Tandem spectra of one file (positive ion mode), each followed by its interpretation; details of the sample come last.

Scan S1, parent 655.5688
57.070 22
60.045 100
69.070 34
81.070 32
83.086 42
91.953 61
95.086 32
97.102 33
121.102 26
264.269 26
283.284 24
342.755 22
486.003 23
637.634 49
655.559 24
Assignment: Low-mass fragments fit 121.102 C9H13+, 97.102 C7H13+, 95.086 C7H11+, 83.086 C6H11+, 81.070 C6H9+, 69.070 C5H9+, 60.045 C2H6NO+, 57.070 C4H9+. Formula: undetermined. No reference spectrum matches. The spectrum may be mixed. Elutes at 15.6 min. Energy setting: 27.5.

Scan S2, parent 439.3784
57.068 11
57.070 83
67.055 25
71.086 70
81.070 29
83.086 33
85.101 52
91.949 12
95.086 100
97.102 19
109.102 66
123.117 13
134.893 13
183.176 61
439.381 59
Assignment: The ion is C27H51O4+. Class: Glycerolipids. (p = 0.99). Elutes at 15.6 min. Energy setting: 27.5.
Peak assignments: 439.381 C27H51O4+ precursor; 183.176 C12H23O+; 123.117 C9H15+; 109.102 C8H13+; 97.102 C7H13+; 95.086 C7H11+; 85.101 C6H13+; 83.086 C6H11+; 81.070 C6H9+; 71.086 C5H11+; 67.055 C5H7+; 57.070 C4H9+

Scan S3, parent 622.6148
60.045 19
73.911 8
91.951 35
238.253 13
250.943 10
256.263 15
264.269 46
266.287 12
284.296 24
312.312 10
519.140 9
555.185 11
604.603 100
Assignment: Ion C40H80NO3+, likely [M+H]+ of C40H79NO3; structure open. (p = 0.95). Elutes at 15.6 min. Energy setting: 27.5.
Peak assignments: 604.603 C40H78NO2+ (H2O lost); 284.296 C18H38NO+; 264.269 C18H34N+; 256.263 C16H34NO+; 238.253 C16H32N+; 60.045 C2H6NO+

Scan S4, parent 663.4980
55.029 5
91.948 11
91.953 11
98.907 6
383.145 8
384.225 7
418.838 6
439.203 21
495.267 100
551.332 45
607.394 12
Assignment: Ion formula probably C38H72KO6+. This ion alone may not settle the call. Much of the strong signal is not assigned to this ion. The spectrum may be mixed. Elutes at 15.7 min. Energy setting: 27.5.

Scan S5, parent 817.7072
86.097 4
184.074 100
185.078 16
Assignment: Ion C47H98N2O6P+, likely [M+H]+ of C47H97N2O6P; structure open. (p = 0.88) The spectrum may be mixed. Elutes at 15.7 min. Energy setting: 27.5.
Peak assignments: 184.074 C5H15NO4P+

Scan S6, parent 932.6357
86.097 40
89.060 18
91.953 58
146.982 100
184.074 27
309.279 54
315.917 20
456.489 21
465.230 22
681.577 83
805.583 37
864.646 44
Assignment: Low-mass fragments fit 89.060 C4H9O2+, 86.097 C5H12N+. Possible markers: 89.060 (polyethylene glycol unit). Formula: undetermined. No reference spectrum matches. Elutes at 15.7 min. Energy setting: 27.5.

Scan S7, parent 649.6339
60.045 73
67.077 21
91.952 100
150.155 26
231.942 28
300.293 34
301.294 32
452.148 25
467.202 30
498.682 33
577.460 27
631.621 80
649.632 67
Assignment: Ion formula probably C42H82NO3+. What was isolated is the M+1 isotope of that ion. Elutes at 15.8 min. Energy setting: 27.5.

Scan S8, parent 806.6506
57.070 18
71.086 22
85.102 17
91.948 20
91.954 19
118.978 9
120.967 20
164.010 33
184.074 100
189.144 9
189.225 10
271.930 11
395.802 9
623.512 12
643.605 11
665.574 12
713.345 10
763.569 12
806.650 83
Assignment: Probably PC 37:0, C45H90NO8P, as [M+H]+. What was isolated is the M+2 isotope of that ion. (p = 0.77) The spectrum may be mixed. Elutes at 15.8 min. Energy setting: 27.5.

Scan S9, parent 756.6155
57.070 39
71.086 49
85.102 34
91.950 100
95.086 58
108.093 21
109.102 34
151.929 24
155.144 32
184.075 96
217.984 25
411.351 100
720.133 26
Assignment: Low-mass fragments fit 109.102 C8H13+, 95.086 C7H11+, 85.102 C6H13+, 71.086 C5H11+, 57.070 C4H9+. Formula: undetermined. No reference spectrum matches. Elutes at 15.8 min. Energy setting: 27.5.

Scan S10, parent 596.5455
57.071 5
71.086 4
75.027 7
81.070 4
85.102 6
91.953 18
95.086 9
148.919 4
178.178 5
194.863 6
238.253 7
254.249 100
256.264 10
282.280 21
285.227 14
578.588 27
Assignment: Low-mass fragments fit 95.086 C7H11+, 85.102 C6H13+. Formula: undetermined. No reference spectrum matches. Elutes at 15.9 min. Energy setting: 27.5.

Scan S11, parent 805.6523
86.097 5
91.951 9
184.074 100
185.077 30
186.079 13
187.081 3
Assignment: Probably PC 37:0, C45H90NO8P, as [M+H]+. What was isolated is the M+1 isotope of that ion. (p = 0.85). Elutes at 15.9 min. Energy setting: 27.5.

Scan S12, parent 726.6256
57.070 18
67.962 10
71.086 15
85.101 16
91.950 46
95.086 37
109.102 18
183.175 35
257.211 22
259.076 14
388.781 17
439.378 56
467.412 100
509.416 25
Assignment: Ion formula probably C43H84NO7+. Elutes at 15.9 min. Energy setting: 27.5.
Peak assignments: 467.412 C29H55O4+; 439.378 C27H51O4+; 257.211 C15H29O3+; 183.175 C12H23O+; 109.102 C8H13+; 95.086 C7H11+; 85.101 C6H13+; 71.086 C5H11+; 57.070 C4H9+

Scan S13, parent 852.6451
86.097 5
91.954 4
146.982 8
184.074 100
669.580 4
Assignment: Ion formula probably C49H91NO8P+. The spectrum may be mixed. Elutes at 16.0 min. Energy setting: 27.5.
Peak assignments: 184.074 C5H15NO4P+; 86.097 C5H12N+

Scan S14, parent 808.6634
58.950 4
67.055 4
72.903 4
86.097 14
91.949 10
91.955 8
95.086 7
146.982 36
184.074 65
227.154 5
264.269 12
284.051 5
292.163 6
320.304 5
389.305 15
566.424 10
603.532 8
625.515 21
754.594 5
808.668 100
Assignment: Low-mass fragments fit 95.086 C7H11+, 86.097 C5H12N+, 67.055 C5H7+. Formula: undetermined. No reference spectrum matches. The spectrum may be mixed. Elutes at 16.0 min. Energy setting: 27.5.

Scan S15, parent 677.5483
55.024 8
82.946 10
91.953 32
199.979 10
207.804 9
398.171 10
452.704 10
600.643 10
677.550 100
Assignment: Likely inorganic or metal-containing ion. (p = 0.65). Elutes at 16.0 min. Energy setting: 27.5.

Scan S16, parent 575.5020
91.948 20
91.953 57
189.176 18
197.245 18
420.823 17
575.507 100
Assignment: Likely inorganic or metal-containing ion. (p = 0.65). Elutes at 16.1 min. Energy setting: 27.5.

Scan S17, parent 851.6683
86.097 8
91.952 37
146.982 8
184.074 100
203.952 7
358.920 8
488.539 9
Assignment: A weak lead: PE O-44:6, C49H88NO7P, [M+NH4]+. This ion alone may not settle the call. (p = 0.54). Elutes at 16.2 min. Energy setting: 27.5.
Peak assignments: 184.074 C5H15NO4P+; 86.097 C5H12N+

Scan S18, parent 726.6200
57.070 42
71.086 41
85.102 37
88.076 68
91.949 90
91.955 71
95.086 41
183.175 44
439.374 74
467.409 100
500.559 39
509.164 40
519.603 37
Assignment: Ion formula probably C43H84NO7+. (p = 0.51). Elutes at 16.4 min. Energy setting: 27.5.
Peak assignments: 467.409 C29H55O4+; 183.175 C12H23O+; 95.086 C7H11+; 85.102 C6H13+; 71.086 C5H11+; 57.070 C4H9+

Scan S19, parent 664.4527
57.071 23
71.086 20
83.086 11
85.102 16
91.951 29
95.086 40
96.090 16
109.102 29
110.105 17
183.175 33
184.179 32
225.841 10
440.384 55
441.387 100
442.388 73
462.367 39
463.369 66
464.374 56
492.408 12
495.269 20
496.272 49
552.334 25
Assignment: Low-mass fragments fit 109.102 C8H13+, 95.086 C7H11+, 85.102 C6H13+, 83.086 C6H11+, 71.086 C5H11+, 57.071 C4H9+. Formula: undetermined. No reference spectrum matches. The spectrum may be mixed. Elutes at 16.4 min. Energy setting: 27.5.

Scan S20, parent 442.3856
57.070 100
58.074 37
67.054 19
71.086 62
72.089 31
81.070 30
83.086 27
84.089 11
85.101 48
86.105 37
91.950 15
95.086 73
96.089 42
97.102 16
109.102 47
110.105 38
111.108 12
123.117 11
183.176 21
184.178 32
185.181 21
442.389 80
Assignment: Low-mass fragments fit 123.117 C9H15+, 109.102 C8H13+, 97.102 C7H13+, 95.086 C7H11+, 85.101 C6H13+, 83.086 C6H11+, 81.070 C6H9+, 71.086 C5H11+, 67.054 C5H7+, 57.070 C4H9+. Tentative formulas, best first: C26H52NO4+, score 0.17. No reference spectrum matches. Elutes at 16.4 min. Energy setting: 27.5.

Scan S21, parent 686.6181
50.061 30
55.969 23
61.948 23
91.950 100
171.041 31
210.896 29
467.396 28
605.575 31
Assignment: Likely inorganic or metal-containing ion. (p = 0.65). Elutes at 16.4 min. Energy setting: 27.5.

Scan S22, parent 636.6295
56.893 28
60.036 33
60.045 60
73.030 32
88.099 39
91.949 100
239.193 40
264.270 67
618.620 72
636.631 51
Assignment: Ion formula probably C41H82NO3+. Elutes at 16.5 min. Energy setting: 27.5.

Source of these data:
Species: Mus musculus
Mass spectrometer: Thermo Q Exactive Orbitrap
Study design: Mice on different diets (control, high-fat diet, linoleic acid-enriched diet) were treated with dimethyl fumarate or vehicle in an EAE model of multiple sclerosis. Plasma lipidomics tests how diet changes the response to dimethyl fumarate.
Material: blood plasma
Treatment: vehicle
Medium: linoleic acid-enriched diet
Run details: diet: LA; chromatography: Reversed phase; Thermo Acclaim C30 (150 x 2.1mm,3um)
Data set: Diet modulates the protective effects of dimethyl fumarate mediated by the immunometabolic neutrophil receptor HCA2 - Lipidomics
